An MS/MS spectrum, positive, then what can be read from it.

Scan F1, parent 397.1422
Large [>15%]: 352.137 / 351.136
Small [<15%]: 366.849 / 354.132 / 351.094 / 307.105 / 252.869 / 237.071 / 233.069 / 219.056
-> Formula candidates: C18H25N2O6S+ (81% of fragment height); C21H22ClN4O2+ (81% of fragment height). Neutral losses: CH2O2 to 351.136. RT 114 s.

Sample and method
Sample origin: Homo sapiens
Mass spectrometer: maXis
Study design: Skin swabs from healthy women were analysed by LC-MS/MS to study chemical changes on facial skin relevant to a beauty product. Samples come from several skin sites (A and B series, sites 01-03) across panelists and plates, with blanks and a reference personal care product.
Extract: ethanol-water 1:1
Method: C18 reverse phase, ESI positive, maXis
Material: facial skin swab
Clinical group: healthy
Study: Shiseido skin samples
